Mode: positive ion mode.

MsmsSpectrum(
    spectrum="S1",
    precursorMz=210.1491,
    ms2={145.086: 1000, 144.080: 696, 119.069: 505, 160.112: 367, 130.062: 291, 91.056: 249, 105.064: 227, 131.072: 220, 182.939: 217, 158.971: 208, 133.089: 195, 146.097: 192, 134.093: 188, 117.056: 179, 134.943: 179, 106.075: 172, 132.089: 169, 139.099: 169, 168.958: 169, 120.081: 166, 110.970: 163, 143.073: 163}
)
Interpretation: Ion formula probably C12H20NO2+. Some main peaks are unassigned, so the spectrum may be mixed. Observed at 114 s.

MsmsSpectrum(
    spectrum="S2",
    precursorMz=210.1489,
    ms2={144.080: (1000, "C10H10N+"), 145.088: 433, 132.081: (366, "C9H10N+"), 118.066: 363, 160.112: (360, "C11H14N+"), 158.093: 304, 117.056: 267, 146.092: 264, 130.064: (205, "C9H8N+"), 161.112: 193, 106.064: (168, "C7H8N+"), 134.097: (164, "C9H12N+"), 119.074: 151, 143.072: 151, 103.061: 112, 134.119: 99, 149.079: 90, 115.054: (87, "C9H7+"), 120.083: 87, 105.070: (86, "C8H9+"), 128.065: 86, 146.972: 86}
)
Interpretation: Ion C12H20NO2+, likely [M+H]+ of C12H19NO2; structure open. Estimated probability 0.78. Observed at 150 s.
Possible structures for C12H19NO2 [M+H]+ (probability): 1-[2-(2-methoxyethyl)anilino]propan-2-ol, COCCc1ccccc1NCC(C)O, p=0.13 | none of these, p=0.87

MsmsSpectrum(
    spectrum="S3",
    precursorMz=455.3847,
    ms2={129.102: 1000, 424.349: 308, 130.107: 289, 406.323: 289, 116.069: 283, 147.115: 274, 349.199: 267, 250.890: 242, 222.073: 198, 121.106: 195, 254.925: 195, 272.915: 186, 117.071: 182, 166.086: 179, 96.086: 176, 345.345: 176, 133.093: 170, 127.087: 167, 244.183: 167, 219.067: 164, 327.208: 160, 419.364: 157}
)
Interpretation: Ion formula probably C26H51N2O4+. Observed at 366 s.

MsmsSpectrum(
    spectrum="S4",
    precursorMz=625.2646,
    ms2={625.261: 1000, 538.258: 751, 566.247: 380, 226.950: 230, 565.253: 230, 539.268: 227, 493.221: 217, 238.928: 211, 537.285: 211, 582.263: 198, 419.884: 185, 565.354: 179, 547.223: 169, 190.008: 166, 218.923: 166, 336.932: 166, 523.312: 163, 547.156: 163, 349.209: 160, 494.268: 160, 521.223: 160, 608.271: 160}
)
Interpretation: Ion formula probably C35H37N4O7+. Observed at 475 s.

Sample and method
Organism listed for the study: Scleractinia
Acquired on: maXis
Preparation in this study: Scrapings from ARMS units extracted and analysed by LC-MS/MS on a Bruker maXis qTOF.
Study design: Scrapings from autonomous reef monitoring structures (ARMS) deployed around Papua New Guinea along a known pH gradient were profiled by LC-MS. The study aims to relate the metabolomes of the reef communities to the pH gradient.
Sample metadata: method: maXis qTOF LC-MS; material: ARMS unit scrapings; setting: coral reef with pH gradient, Papua New Guinea
Data set: Papua New Guinea pH gradient ARMS
Keywords: marine, coral, ARMS
